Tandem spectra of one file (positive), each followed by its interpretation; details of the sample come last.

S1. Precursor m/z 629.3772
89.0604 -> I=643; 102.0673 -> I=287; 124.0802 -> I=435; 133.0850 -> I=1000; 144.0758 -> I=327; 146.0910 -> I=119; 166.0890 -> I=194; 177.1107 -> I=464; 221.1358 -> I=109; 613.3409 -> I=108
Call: Unassigned. Retention time: 4.4 min.

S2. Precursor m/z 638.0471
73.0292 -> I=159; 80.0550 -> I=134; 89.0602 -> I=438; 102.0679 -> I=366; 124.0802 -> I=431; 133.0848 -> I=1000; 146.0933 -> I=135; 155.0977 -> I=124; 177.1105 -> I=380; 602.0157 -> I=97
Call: No confident match or formula. Retention time: 4.4 min.

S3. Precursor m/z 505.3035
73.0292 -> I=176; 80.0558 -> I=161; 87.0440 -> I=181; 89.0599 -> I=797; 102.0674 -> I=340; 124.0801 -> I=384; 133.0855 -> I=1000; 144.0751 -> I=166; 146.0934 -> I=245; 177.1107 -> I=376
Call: By mass alone: 87.0440 C4H7O2+. Retention time: 4.4 min.

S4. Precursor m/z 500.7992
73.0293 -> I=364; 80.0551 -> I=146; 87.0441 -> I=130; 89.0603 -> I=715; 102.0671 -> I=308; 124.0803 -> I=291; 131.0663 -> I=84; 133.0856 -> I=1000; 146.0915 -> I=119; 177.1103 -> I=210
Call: By mass alone: 87.0441 C4H7O2+. Retention time: 4.5 min.

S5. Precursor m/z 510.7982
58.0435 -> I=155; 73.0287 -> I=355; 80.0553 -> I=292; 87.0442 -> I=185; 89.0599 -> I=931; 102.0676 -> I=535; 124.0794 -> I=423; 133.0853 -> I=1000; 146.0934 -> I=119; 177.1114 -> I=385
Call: By mass alone: 87.0442 C4H7O2+. Retention time: 4.5 min.

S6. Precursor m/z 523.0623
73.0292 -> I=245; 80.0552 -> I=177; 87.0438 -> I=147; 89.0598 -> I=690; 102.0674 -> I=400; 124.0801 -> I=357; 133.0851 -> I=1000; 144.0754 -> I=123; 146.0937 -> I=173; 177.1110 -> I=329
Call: By mass alone: 89.0598 C4H9O2+, 87.0438 C4H7O2+. Often a marker: 89.0598 (polyethylene glycol unit); isomers are possible. Retention time: 4.5 min.

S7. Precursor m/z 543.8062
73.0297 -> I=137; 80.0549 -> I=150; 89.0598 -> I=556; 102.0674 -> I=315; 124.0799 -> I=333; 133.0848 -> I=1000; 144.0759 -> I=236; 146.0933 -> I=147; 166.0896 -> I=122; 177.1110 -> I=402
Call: By mass alone: 89.0598 C4H9O2+. Often a marker: 89.0598 (polyethylene glycol unit); isomers are possible. Retention time: 4.5 min.

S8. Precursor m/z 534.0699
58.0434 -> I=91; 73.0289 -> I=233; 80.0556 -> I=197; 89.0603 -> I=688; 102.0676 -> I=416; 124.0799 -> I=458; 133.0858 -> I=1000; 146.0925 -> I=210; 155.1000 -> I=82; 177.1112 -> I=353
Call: Unknown. Retention time: 4.5 min.

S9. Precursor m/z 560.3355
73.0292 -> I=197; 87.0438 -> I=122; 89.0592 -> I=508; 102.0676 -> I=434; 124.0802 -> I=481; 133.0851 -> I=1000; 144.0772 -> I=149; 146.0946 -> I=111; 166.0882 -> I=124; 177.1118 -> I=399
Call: By mass alone: 89.0592 C4H9O2+, 87.0438 C4H7O2+. Often a marker: 89.0592 (polyethylene glycol unit); isomers are possible. Retention time: 4.5 min.

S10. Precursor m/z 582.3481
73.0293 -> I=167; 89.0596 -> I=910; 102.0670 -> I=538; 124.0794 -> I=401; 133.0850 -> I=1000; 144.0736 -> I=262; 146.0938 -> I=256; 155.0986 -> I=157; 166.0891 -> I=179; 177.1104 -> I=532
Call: By mass alone: 89.0596 C4H9O2+. Often a marker: 89.0596 (polyethylene glycol unit); isomers are possible. Retention time: 4.6 min.

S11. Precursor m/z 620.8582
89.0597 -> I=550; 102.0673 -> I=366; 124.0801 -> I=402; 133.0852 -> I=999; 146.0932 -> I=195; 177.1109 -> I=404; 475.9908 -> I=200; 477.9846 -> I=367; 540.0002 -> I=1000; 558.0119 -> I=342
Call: By mass alone: 89.0597 C4H9O2+. Often a marker: 89.0597 (polyethylene glycol unit); isomers are possible. Retention time: 4.6 min.

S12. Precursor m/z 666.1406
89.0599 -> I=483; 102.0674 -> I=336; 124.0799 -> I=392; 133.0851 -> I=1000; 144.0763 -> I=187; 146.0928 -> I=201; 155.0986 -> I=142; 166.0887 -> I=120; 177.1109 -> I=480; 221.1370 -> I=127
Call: Unassigned. Retention time: 4.6 min.

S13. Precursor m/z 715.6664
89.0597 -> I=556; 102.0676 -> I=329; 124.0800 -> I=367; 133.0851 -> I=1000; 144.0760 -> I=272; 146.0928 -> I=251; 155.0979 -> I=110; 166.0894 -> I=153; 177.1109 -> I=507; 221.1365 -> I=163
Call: By mass alone: 89.0597 C4H9O2+. Often a marker: 89.0597 (polyethylene glycol unit); isomers are possible. Retention time: 4.7 min.

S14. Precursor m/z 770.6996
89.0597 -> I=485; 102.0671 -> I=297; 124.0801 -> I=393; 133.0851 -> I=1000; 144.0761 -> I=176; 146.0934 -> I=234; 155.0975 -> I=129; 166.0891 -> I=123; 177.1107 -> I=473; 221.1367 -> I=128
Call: By mass alone: 89.0597 C4H9O2+. Often a marker: 89.0597 (polyethylene glycol unit); isomers are possible. Retention time: 4.8 min.

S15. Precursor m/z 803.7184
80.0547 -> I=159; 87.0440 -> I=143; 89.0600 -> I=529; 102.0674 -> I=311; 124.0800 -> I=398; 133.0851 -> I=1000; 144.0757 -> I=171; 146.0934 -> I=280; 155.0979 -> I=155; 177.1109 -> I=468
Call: By mass alone: 87.0440 C4H7O2+. Retention time: 4.8 min.

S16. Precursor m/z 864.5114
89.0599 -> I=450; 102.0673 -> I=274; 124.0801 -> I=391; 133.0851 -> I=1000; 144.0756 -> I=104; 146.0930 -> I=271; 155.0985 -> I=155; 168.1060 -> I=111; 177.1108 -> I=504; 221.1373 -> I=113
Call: Unassigned. Retention time: 4.8 min.

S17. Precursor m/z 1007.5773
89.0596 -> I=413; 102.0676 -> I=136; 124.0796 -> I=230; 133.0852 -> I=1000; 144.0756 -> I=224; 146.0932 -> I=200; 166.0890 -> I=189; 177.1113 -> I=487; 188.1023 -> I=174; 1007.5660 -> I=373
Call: By mass alone: 89.0596 C4H9O2+. Often a marker: 89.0596 (polyethylene glycol unit); isomers are possible. Retention time: 4.9 min.

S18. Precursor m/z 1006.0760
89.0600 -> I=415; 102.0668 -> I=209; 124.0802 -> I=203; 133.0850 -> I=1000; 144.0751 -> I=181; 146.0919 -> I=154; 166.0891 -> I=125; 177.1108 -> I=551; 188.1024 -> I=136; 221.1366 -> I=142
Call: No annotation. Retention time: 4.9 min.

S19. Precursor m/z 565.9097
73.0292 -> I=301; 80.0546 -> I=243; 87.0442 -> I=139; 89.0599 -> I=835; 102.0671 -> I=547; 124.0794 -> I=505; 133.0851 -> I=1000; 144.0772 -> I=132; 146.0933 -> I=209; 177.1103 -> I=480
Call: No annotation. Retention time: 4.9 min.

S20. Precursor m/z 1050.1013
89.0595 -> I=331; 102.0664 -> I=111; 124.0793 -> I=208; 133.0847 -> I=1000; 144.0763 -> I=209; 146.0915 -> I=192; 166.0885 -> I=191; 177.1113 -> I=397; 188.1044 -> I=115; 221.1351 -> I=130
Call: By mass alone: 89.0595 C4H9O2+. Often a marker: 89.0595 (polyethylene glycol unit); isomers are possible. Retention time: 4.9 min.

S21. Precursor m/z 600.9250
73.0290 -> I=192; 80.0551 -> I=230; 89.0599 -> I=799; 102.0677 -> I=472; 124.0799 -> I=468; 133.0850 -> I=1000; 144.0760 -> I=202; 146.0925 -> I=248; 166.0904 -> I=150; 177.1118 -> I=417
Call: Not annotated. Retention time: 5.0 min.

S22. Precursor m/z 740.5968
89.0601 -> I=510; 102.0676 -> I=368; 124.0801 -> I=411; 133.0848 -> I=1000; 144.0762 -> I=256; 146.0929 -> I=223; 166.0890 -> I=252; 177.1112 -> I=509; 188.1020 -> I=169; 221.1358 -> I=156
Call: No confident match or formula. Retention time: 5.0 min.

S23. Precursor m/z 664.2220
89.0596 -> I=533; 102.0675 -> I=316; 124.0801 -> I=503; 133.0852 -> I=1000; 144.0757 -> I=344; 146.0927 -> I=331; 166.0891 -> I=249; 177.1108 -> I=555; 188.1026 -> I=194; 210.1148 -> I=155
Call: By mass alone: 89.0596 C4H9O2+. Often a marker: 89.0596 (polyethylene glycol unit); isomers are possible. Retention time: 5.0 min.

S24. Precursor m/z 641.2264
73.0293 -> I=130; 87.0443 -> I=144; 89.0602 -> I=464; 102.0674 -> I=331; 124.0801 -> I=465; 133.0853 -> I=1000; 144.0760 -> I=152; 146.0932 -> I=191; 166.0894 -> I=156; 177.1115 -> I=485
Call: No confident match or formula. Retention time: 5.0 min.

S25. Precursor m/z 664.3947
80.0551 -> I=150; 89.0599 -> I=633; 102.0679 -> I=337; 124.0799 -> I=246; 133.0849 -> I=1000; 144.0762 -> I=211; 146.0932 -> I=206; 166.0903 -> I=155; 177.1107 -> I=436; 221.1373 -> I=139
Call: Unknown. Retention time: 5.0 min.

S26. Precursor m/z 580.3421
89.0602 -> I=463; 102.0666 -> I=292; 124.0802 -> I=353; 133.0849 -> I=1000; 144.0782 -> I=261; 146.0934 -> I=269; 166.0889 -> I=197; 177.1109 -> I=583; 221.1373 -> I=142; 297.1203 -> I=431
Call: No confident match or formula. Retention time: 5.0 min.

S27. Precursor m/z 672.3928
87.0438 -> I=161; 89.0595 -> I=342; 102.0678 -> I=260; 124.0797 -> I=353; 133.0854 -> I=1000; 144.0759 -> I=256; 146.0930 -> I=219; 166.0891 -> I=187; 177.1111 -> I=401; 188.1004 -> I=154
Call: By mass alone: 89.0595 C4H9O2+, 87.0438 C4H7O2+. Often a marker: 89.0595 (polyethylene glycol unit); isomers are possible. Retention time: 5.0 min.

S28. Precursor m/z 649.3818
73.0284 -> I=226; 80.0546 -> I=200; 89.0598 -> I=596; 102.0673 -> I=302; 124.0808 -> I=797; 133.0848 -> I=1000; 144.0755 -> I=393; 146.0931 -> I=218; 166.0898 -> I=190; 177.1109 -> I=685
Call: By mass alone: 89.0598 C4H9O2+, 73.0284 C3H5O2+. Often a marker: 89.0598 (polyethylene glycol unit); isomers are possible. Retention time: 5.0 min.

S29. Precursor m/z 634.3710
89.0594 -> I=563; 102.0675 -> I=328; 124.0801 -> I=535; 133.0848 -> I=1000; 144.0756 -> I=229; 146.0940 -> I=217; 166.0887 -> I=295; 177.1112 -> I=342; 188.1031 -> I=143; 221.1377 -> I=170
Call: By mass alone: 89.0594 C4H9O2+. Often a marker: 89.0594 (polyethylene glycol unit); isomers are possible. Retention time: 5.1 min.

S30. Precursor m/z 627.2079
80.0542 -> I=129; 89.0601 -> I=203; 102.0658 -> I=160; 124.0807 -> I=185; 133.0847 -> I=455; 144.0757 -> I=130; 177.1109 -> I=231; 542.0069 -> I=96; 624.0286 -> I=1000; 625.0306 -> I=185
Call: By mass alone: 102.0658 C3H8N3O+. Retention time: 5.1 min.

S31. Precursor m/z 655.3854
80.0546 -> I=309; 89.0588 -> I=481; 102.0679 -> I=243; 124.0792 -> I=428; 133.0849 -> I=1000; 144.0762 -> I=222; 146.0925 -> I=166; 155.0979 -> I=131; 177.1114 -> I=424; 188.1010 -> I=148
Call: By mass alone: 89.0588 C4H9O2+. Often a marker: 89.0588 (polyethylene glycol unit); isomers are possible. Retention time: 5.1 min.

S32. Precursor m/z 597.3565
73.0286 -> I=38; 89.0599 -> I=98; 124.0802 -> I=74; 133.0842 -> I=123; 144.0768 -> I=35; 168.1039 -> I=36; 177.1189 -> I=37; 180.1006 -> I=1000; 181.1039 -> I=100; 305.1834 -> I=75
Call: Tentatively Stercobilinogen, CCC1C(=O)NC(Cc2[nH]c(Cc3[nH]c(CC4NC(=O)C(C)C4CC)c(C)c3CCC(=O)O)c(CCC(=O)O)c2C)C1C (C33H48N4O6, [M+H]+). Retention time: 5.2 min.
Structure candidates for C33H48N4O6 [M+H]+, most likely first: Stercobilinogen, CCC1C(=O)NC(Cc2[nH]c(Cc3[nH]c(CC4NC(=O)C(C)C4CC)c(C)c3CCC(=O)O)c(CCC(=O)O)c2C)C1C 0.66 | other 0.34
Peak assignments: 180.1006: C10H14NO2+ | 305.1834: C17H25N2O3+

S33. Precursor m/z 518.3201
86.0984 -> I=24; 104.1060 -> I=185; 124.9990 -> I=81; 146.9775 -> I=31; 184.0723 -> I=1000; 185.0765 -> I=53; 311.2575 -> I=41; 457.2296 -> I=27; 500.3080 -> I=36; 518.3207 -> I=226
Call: Ion C26H49NO7P+, likely [M+H]+ of C26H48NO7P; structure open. Class: Glycerophospholipids. Retention time: 5.8 min.
Peak assignments: 104.1060: C5H14NO+ | 124.9990: C2H6O4P+ | 184.0723: C5H15NO4P+ | 518.3207: precursor

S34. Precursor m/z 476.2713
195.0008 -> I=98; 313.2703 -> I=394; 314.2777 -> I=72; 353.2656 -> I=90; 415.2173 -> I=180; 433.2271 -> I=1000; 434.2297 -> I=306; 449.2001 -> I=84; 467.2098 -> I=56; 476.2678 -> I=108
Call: Composition C21H44NNaO7P+; not identified further. This ion alone may not settle the call. Much of the strong signal is not assigned to this ion. Retention time: 6.2 min.

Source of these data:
Source: Homo sapiens
Instrument: impact
Clinical group: inflammatory bowel disease
Material: intestinal biopsy
